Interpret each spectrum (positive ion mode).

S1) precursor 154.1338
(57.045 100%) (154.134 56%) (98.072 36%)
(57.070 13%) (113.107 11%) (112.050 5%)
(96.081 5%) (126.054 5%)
Ion C8H16N3+, likely [M+H]+ of C8H15N3; structure open. Confidence 0.89. Retention time: 0.4 min.
Peaks:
  154.134 C8H16N3+ precursor
  113.107 C6H13N2+ (C2H3N lost)
  98.072 C4H8N3+ (C4H8 lost)
  96.081 C6H10N+ (C2H6N2 lost)
  57.070 C4H9+ (C4H7N3 lost)
  57.045 C2H5N2+ (C6H11N lost)

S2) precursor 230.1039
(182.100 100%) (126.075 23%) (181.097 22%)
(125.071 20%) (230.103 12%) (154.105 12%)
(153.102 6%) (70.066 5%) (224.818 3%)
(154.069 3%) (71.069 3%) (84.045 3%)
The ion is C10H17N2O2S+. The selected precursor is its M+1 isotope peak. Retention time: 1.7 min.

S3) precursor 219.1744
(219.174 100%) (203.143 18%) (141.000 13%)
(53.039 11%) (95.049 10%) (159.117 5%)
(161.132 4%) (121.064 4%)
Ion C15H23O+, likely [M+H]+ of C15H22O; structure open. Confidence 0.85. Retention time: 4.5 min.
Peaks:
  219.174 C15H23O+ precursor
  203.143 C14H19O+ (CH4 lost)
  161.132 C12H17+ (C3H6O lost)
  159.117 C12H15+ (C3H8O lost)
  95.049 C6H7O+
  53.039 C4H5+

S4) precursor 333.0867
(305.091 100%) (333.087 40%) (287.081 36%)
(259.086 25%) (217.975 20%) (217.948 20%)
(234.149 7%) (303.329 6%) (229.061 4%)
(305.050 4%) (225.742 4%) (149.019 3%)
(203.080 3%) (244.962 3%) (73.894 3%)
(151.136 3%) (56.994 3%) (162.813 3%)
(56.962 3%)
Tentative formulas, best first: C19H13N2O4+, score 0.58. If right, neutral C19H12N2O4, [M+H]+. Under C19H13N2O4+: fragments: 305.091 C18H13N2O3+, 287.081 C18H11N2O2+, 229.061 C12H9N2O3+. Precursor loses CO to 305.091, CH2O2 to 287.081, C2H2O3 to 259.086. Retention time: 4.6 min.

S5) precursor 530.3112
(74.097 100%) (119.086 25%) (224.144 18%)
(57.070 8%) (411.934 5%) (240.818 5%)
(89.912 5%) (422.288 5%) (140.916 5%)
Tentative formulas, best first: C30H44NO7+, score 0.64. Under C30H44NO7+: fragment formulas: 224.144 C16H18N+, 119.086 C9H11+, 74.097 C4H12N+, 57.070 C4H9+. Retention time: 5.6 min.

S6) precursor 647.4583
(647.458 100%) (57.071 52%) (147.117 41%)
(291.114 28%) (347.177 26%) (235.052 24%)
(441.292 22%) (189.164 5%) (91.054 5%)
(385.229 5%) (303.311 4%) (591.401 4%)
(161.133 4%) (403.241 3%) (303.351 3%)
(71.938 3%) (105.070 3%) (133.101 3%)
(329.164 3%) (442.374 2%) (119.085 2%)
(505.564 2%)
[M+H]+ of C42H63O3P; best candidate, uncertain: Irgafos 168, CC(C)(C)c1ccc(OP(Oc2ccc(C(C)(C)C)cc2C(C)(C)C)Oc2ccc(C(C)(C)C)cc2C(C)(C)C)c(C(C)(C)C)c1. Likely class: Benzene and substituted derivatives. Confidence 0.50. Retention time: 7.1 min.
Peaks:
  647.458 C42H64O3P+ precursor
  403.241 C24H36O3P+
  347.177 C20H28O3P+
  291.114 C16H20O3P+
  235.052 C12H12O3P+
  189.164 C14H21+
  161.133 C12H17+
  147.117 C11H15+
  133.101 C10H13+
  105.070 C8H9+
  91.054 C7H7+
  57.071 C4H9+
Structure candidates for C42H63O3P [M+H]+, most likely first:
  Irgafos 168, CC(C)(C)c1ccc(OP(Oc2ccc(C(C)(C)C)cc2C(C)(C)C)Oc2ccc(C(C)(C)C)cc2C(C)(C)C)c(C(C)(C)C)c1 (50%)
  tris(3,5-ditert-butylphenyl) phosphite, CC(C)(C)c1cc(OP(Oc2cc(C(C)(C)C)cc(C(C)(C)C)c2)Oc2cc(C(C)(C)C)cc(C(C)(C)C)c2)cc(C(C)(C)C)c1 (7%)
  not listed (43%)

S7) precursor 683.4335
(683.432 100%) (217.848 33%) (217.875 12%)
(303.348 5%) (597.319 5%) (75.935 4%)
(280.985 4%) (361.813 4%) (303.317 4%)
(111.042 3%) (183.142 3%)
The ion is C35H64NaO11+. Another ion of the same compound would help confirm this. Retention time: 5.8 min.

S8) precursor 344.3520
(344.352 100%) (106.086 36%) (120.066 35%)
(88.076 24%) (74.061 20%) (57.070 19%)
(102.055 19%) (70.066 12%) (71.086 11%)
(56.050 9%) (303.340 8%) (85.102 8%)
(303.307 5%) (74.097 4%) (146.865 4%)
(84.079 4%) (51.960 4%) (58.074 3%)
The ion is C21H46NO2+. A better scan would help confirm this. Confidence 0.98. Retention time: 5.8 min.
Peaks:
  344.352 C21H46NO2+ precursor
  85.102 C6H13+
  71.086 C5H11+
  57.070 C4H9+

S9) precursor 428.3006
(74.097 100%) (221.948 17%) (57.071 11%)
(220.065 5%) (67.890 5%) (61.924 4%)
Tentative formulas, best first: C23H42NO6+, score 0.26. By mass alone: 74.097 C4H12N+. Retention time: 4.1 min.

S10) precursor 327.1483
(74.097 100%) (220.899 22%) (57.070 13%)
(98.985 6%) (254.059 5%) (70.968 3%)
Tentative formulas, best first: C14H23N4O3S+, score 0.19. By mass alone: 74.097 C4H12N+, 57.070 C4H9+. Retention time: 3.0 min.

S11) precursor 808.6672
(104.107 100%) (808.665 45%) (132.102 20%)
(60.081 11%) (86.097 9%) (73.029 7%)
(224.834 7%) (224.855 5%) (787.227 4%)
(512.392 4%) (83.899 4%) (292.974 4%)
By mass alone: 132.102 C6H14NO2+, 104.107 C5H14NO+, 86.097 C5H12N+, 73.029 C3H5O2+. Commonly read as 104.107 (choline), though other structures fit. Retention time: 6.3 min.

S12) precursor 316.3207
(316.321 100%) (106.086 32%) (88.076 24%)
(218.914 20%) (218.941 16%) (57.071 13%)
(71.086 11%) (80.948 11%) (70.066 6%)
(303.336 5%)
The ion is C19H42NO2+. Confidence 0.96. Retention time: 6.9 min.
Peaks:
  316.321 C19H42NO2+ precursor
  106.086 C4H12NO2+
  88.076 C4H10NO+
  71.086 C5H11+
  70.066 C4H8N+
  57.071 C4H9+
Structure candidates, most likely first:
  FA 19:0, CCCCCCCCCCCCCCCCCCC(=O)O as [M+NH4]+ (30%)
  Methyl stearate, CCCCCCCCCCCCCCCCCC(=O)OC as [M+NH4]+ (12%)
  2-[2-hydroxyethyl(pentadecyl)amino]ethanol, CCCCCCCCCCCCCCCN(CCO)CCO as [M+H]+ (5%)
  not listed (53%)

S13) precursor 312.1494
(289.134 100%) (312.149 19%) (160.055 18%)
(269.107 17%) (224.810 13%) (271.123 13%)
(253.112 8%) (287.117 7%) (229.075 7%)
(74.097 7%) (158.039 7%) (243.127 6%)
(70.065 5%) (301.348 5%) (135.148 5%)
By mass alone: 74.097 C4H12N+, 70.065 C4H8N+. Retention time: 2.4 min.

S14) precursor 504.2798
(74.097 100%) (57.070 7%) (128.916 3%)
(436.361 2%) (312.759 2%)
Tentative formulas, best first: C24H42NO10+, score 0.63. By mass alone: 74.097 C4H12N+, 57.070 C4H9+. Retention time: 5.2 min.

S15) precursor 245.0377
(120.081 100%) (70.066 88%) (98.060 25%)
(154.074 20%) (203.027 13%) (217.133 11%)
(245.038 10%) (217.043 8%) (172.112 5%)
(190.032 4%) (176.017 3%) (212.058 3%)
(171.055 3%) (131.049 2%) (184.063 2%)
Ion C12H9N2O2S+, likely [M+H]+ of C12H8N2O2S; structure open. Retention time: 3.1 min.

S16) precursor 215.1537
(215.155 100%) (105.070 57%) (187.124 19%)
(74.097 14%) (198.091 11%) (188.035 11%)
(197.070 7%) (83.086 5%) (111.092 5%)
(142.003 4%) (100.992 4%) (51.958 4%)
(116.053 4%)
Best ion formula, uncertain: C14H19N2+. This spectrum alone may not be enough to confirm it. Confidence 0.63. Retention time: 2.9 min.
Peaks:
  215.155 C14H19N2+ precursor
  187.124 C12H15N2+ (C2H4 lost)
  111.092 C6H11N2+
  105.070 C8H9+
  83.086 C6H11+
  74.097 C4H12N+

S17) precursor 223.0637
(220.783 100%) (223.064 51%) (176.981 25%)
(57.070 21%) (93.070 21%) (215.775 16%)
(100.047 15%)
By mass alone: 93.070 C7H9+, 57.070 C4H9+. Retention time: 4.4 min.

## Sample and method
Source: Bacillus subtilis
Instrument: Q Exactive HF
Preparation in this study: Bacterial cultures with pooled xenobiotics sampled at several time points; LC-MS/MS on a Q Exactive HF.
Method: Q Exactive HF
Time: time point 1
Data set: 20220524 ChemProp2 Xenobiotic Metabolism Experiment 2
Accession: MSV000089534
